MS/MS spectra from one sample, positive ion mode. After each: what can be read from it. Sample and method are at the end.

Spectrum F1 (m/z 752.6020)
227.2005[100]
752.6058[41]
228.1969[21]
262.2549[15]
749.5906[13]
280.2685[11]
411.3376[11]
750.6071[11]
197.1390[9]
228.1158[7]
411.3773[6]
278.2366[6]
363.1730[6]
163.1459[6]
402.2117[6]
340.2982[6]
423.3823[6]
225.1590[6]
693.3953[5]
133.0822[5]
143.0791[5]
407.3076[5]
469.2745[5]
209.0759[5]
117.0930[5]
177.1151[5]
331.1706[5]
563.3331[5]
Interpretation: Tentative composition C44H82NO8+. Another ion of the same compound would help confirm this. Elutes at 566 s.
Peak assignments: 227.2005 = C14H27O2+; 228.1969 = C13H26NO2+; 262.2549 = C18H32N+; 331.1706 = C23H23O2+; 340.2982 = C24H38N+; 402.2117 = C19H32NO8+; 423.3823 = C27H51O3+; 752.6058 = C44H82NO8+ precursor

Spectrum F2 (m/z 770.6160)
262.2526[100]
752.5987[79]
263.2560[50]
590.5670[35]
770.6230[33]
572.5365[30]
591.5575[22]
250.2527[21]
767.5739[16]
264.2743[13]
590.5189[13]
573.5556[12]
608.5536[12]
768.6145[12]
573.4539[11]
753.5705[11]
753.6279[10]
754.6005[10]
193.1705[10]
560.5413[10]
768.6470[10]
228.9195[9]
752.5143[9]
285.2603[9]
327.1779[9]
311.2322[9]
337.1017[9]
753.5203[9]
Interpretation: Likely the lipid HexCer 38:2;O3 (C44H83NO9, [M+H]+). Elutes at 568 s.
Peak assignments: 250.2527 = C17H32N+; 262.2526 = C18H32N+; 285.2603 = C21H33+; 560.5413 = C37H70NO2+; 572.5365 = C38H70NO2+ (C6H14O7 lost); 573.5556 = C39H73O2+ (C5H11NO7 lost); 590.5189 = C37H68NO4+ (C7H16O5 lost); 590.5670 = C42H72N+ (C2H12O9 lost); 752.5987 = C44H82NO8+ (H2O lost); 770.6230 = C44H84NO9+ precursor

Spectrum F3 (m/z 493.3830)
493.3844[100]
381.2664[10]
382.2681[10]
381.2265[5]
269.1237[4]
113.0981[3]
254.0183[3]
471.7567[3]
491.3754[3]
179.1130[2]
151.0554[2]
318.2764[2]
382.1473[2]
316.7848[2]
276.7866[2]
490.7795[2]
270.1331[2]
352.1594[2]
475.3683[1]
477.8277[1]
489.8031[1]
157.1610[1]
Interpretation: Tentative composition C28H54NaO5+. A better scan would help confirm this. Elutes at 570 s.

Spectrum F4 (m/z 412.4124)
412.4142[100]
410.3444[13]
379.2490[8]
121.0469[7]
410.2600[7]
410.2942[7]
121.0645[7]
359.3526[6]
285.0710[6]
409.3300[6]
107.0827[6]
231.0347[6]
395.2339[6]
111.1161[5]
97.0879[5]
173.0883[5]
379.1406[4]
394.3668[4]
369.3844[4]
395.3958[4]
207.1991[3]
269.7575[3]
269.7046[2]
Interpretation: Tentative composition C26H54NO2+. A better scan would help confirm this. Elutes at 571 s.

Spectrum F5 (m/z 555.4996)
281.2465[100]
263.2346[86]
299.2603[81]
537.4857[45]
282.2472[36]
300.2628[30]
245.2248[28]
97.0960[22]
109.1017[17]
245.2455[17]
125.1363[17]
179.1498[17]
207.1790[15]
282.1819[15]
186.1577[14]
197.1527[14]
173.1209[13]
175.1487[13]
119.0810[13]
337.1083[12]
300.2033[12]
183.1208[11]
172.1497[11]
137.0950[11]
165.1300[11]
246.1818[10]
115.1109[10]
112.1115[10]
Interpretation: Tentative composition C34H67O5+. A better scan would help confirm this. Elutes at 572 s.
Peak assignments: 109.1017 = C8H13+; 115.1109 = C7H15O+; 137.0950 = C9H13O+; 175.1487 = C13H19+; 197.1527 = C12H21O2+; 245.2248 = C18H29+; 245.2455 = C15H33O2+; 263.2346 = C18H31O+; 281.2465 = C18H33O2+; 299.2603 = C18H35O3+; 537.4857 = C34H65O4+ (H2O lost)

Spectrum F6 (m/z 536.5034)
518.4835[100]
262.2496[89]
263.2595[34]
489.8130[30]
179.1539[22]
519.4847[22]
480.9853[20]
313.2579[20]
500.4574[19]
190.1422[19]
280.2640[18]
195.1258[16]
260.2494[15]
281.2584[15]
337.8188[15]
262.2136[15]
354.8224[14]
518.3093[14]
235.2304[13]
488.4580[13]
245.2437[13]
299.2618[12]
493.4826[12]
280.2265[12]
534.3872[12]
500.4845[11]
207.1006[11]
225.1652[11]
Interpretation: Tentative composition C34H66NO3+. A better scan would help confirm this. Some main peaks are unassigned, so the spectrum may be mixed. Elutes at 572 s.

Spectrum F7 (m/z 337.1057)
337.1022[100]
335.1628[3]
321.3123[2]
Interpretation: Tentative composition C18H18NaO5+. Another ion of the same compound would help confirm this. Elutes at 573 s.

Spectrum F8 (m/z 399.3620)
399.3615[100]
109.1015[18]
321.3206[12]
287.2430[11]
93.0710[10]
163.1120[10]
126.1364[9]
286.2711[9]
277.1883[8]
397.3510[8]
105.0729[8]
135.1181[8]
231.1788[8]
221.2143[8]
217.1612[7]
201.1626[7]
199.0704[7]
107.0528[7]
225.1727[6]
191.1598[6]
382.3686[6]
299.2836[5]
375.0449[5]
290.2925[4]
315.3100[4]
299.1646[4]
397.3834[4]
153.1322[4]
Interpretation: Fragments with one fitting formula: 135.1181 C10H15+, 93.0710 C7H9+. Formula: undetermined. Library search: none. Elutes at 577 s.

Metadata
Sample origin: Homo sapiens
MS platform: maXis
Material: skin swab
Clinical group: deceased
Treatment: decomposition of donor body outdoors
Extract: 80% methanol
Method: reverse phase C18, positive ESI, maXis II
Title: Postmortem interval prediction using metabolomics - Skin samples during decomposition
